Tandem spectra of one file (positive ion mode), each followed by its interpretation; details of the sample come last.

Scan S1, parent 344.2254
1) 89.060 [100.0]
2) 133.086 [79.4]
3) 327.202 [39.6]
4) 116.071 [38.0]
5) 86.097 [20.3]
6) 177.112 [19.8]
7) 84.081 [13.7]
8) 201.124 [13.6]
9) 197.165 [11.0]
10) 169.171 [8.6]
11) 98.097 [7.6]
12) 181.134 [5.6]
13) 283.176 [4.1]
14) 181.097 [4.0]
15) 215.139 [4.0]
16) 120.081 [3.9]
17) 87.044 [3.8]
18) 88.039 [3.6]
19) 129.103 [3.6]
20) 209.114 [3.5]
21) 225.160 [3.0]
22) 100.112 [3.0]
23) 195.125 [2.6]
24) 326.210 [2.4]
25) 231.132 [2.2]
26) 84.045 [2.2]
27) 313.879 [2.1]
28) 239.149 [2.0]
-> Low-mass fragments fit 133.086 C6H13O3+, 116.071 C5H10NO2+, 98.097 C6H12N+, 89.060 C4H9O2+, 86.097 C5H12N+, 84.081 C5H10N+. No formula scored well. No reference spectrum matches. RT 109 s.

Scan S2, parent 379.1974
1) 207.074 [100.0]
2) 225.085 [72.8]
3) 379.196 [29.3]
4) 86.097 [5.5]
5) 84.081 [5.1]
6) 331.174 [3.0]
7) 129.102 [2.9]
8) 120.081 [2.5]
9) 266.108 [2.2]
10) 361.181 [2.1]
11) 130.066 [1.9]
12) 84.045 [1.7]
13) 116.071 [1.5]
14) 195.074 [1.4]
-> Ion formula probably C18H27N4O5+. This ion alone may not settle the call. RT 113 s.

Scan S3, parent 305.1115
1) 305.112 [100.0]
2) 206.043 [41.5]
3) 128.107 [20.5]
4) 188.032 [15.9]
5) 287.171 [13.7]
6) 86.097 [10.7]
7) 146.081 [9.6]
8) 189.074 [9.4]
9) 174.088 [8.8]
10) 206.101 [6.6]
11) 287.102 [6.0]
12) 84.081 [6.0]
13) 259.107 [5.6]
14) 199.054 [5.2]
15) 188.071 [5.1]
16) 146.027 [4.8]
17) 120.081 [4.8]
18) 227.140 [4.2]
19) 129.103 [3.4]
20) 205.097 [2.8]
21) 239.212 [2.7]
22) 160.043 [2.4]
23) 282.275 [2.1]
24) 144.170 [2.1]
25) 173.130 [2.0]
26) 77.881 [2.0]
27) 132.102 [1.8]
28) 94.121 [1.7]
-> Likely formula C13H18N2O5 ([M+Na]+, ion C13H18N2NaO5+). A better scan would help confirm this. Estimated probability 0.88. RT 123 s.
Possible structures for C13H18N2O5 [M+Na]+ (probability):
Cc1cc(O)cc(=O)n1CC(=O)NC(C(=O)O)C(C)C: 14%
something else: 86%
Peaks:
305.112: C13H18N2NaO5+ precursor
287.102: C13H16N2NaO4+ loss of H2O
206.043: C8H9NNaO4+ loss of C5H9NO
205.097: C11H13N2O2+
189.074: C6H14NaO5+
188.071: C11H10NO2+
188.032: C8H7NNaO3+
174.088: C9H13NNaO+
146.081: C6H12NO3+
132.102: C6H14NO2+
129.103: C6H13N2O+
128.107: C7H14NO+
120.081: C8H10N+
86.097: C5H12N+
84.081: C5H10N+

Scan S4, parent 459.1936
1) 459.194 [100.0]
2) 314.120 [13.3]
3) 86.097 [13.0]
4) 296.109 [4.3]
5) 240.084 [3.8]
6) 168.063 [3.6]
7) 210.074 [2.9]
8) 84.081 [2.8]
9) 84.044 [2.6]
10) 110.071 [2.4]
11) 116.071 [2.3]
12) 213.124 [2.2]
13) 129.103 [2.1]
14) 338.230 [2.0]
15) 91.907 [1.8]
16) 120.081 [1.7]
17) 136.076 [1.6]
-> Low-mass fragments fit 136.076 C8H10NO+, 129.103 C6H13N2O+, 120.081 C8H10N+, 116.071 C5H10NO2+, 110.071 C5H8N3+, 86.097 C5H12N+, 84.081 C5H10N+, 84.044 C4H6NO+. No formula scored well. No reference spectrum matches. RT 126 s.

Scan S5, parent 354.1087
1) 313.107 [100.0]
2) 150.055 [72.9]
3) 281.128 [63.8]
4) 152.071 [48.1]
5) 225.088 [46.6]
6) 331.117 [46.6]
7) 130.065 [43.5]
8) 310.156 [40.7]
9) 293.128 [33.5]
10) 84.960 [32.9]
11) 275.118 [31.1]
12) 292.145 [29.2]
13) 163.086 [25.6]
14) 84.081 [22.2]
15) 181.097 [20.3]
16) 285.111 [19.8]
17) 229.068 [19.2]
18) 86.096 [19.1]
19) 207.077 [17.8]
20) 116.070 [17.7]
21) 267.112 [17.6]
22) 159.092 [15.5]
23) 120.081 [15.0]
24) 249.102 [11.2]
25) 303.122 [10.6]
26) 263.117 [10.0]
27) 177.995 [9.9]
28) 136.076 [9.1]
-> Likely metal adduct ion. Estimated probability 0.51. RT 131 s.

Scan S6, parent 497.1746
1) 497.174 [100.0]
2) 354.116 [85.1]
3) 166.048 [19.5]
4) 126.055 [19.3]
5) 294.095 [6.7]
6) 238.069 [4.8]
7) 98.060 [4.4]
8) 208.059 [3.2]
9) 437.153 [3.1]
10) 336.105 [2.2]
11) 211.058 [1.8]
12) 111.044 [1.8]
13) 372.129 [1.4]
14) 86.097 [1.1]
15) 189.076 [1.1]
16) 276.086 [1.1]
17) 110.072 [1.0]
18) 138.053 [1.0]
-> Likely formula C20H30N2O11 ([M+Na]+, ion C20H30N2NaO11+). Estimated probability 0.83. RT 135 s.
Peaks:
497.174: C20H30N2NaO11+ precursor
354.116: C14H21NNaO8+
294.095: C12H17NNaO6+
238.069: C9H13NNaO5+
166.048: C6H9NNaO3+
126.055: C6H8NO2+
98.060: C5H8NO+

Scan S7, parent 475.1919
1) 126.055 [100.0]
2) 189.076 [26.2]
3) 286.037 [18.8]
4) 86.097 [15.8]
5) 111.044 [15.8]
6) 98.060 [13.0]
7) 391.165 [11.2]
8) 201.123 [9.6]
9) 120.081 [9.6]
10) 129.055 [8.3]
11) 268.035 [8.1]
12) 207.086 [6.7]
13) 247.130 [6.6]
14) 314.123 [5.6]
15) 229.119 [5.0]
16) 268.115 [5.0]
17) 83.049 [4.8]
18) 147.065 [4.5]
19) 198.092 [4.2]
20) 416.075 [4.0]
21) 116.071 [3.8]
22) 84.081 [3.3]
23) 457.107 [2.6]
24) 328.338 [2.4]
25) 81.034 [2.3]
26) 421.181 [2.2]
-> Likely formula C20H30N2O11 ([M+H]+, ion C20H31N2O11+). This ion alone may not settle the call. Estimated probability 0.77. RT 139 s.
Peaks:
314.123: C14H20NO7+
247.130: C10H19N2O5+
229.119: C10H17N2O4+
207.086: C8H15O6+
201.123: C9H17N2O3+
198.092: C13H12NO+
189.076: C8H13O5+
147.065: C6H11O4+
129.055: C6H9O3+
126.055: C6H8NO2+
120.081: C8H10N+
111.044: C6H7O2+
98.060: C5H8NO+
86.097: C5H12N+
83.049: C5H7O+

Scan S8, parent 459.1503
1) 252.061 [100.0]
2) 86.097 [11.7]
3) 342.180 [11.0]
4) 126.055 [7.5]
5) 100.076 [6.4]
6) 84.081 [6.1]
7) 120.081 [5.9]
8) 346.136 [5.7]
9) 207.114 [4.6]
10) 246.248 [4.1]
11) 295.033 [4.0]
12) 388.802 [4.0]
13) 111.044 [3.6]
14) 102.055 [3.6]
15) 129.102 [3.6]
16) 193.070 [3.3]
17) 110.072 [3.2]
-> Low-mass fragments fit 126.055 C6H8NO2+, 120.081 C8H10N+, 100.076 C5H10NO+, 86.097 C5H12N+, 84.081 C5H10N+. No formula scored well. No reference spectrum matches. RT 140 s.

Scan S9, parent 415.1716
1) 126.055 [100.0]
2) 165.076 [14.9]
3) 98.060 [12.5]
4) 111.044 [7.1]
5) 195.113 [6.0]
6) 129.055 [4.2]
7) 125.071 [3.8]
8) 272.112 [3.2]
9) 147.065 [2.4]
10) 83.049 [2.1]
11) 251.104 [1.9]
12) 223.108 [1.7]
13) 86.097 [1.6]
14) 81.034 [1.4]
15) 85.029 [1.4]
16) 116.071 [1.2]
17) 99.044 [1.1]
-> Candidate ion formulas, none certain: C18H27N2O9+, score 0.80. Under C18H27N2O9+: peaks explained: 195.113 C10H15N2O2+, 165.076 C6H13O5+, 129.055 C6H9O3+, 126.055 C6H8NO2+, 111.044 C6H7O2+, 98.060 C5H8NO+. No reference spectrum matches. RT 144 s.

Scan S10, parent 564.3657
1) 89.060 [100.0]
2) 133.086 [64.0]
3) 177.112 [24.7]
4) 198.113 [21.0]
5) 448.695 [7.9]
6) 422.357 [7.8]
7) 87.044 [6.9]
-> Candidate ion formulas, none certain: C28H55NO8P+, score 0.67; C30H50N3O7+, score 0.27. Top candidate: [M+H]+ of C28H54NO8P. Under C28H55NO8P+: assigned ions: 198.113 C10H16NO3+, 87.044 C4H7O2+. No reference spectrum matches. RT 144 s.

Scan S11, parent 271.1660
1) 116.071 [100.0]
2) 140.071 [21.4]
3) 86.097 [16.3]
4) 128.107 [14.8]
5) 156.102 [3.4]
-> Likely formula C13H22N2O4 ([M+H]+, ion C13H23N2O4+). Estimated probability 0.70. RT 145 s.
Possible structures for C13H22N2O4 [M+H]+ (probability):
CCC(C)C(NC(C)=O)C(=O)N1CCCC1C(=O)O (in silico): 7%
CC(=O)NC(CC(C)C)C(=O)N1CCCC1C(=O)O: 6%
something else: 87%
Peaks:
140.071: C7H10NO2+
128.107: C7H14NO+
116.071: C5H10NO2+
86.097: C5H12N+

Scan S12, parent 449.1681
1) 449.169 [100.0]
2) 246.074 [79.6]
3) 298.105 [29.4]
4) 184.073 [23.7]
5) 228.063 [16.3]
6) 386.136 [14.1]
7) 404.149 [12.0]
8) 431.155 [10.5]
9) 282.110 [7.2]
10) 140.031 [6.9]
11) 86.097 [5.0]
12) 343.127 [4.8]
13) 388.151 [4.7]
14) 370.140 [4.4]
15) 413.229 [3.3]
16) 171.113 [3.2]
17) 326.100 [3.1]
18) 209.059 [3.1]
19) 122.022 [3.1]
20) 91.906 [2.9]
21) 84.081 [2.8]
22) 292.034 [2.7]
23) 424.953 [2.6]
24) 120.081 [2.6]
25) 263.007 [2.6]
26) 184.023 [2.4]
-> Likely formula C23H26N2O6 ([M+Na]+, ion C23H26N2NaO6+). Estimated probability 0.86. RT 155 s.
Peaks:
449.169: C23H26N2NaO6+ precursor
404.149: C22H23NNaO5+ loss of CH3NO
388.151: C22H23NNaO4+ loss of CH3NO2
386.136: C22H21NNaO4+ loss of CH5NO2
370.140: C22H21NNaO3+ loss of CH5NO3
343.127: C16H20N2NaO5+
298.105: C15H17NNaO4+
282.110: C15H17NNaO3+
246.074: C11H13NNaO4+
228.063: C11H11NNaO3+
184.073: C10H11NNaO+
171.113: C8H15N2O2+
140.031: C4H7NNaO3+
86.097: C5H12N+

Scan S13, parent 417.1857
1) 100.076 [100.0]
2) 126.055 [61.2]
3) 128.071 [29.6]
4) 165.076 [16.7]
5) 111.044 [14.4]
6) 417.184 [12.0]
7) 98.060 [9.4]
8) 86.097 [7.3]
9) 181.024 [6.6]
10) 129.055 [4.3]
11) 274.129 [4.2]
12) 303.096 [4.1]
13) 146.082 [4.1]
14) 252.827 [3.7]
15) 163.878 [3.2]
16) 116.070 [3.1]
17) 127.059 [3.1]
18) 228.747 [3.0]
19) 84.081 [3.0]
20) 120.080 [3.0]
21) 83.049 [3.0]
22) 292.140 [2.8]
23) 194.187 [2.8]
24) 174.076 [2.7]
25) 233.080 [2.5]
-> Low-mass fragments fit 128.071 C6H10NO2+, 126.055 C6H8NO2+, 111.044 C6H7O2+, 100.076 C5H10NO+, 98.060 C5H8NO+, 86.097 C5H12N+. No formula scored well. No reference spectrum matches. RT 157 s.

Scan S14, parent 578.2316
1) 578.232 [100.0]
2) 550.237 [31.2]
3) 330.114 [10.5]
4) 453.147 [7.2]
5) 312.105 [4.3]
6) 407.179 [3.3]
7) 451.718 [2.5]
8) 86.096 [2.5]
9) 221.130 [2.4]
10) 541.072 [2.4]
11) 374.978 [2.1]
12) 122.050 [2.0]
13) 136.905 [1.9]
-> Precursor loses CO to 550.237. Low-mass fragments fit 86.096 C5H12N+. No formula scored well. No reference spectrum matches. RT 165 s.

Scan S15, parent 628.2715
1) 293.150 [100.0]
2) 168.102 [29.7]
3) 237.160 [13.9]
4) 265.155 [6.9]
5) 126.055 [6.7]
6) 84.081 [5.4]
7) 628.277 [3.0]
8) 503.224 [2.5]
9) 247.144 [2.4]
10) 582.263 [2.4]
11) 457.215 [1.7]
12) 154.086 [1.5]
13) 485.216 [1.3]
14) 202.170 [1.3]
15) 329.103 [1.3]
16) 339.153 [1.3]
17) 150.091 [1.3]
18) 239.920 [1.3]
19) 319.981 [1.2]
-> Low-mass fragments fit 84.081 C5H10N+. Candidate ion formulas, none certain: C28H42N3O13+, score 0.40. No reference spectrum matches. RT 166 s.

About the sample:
Sample origin: Bacillus subtilis
Mass spectrometer: Q Exactive
Dataset: Bacillus-Fungus interaction IV
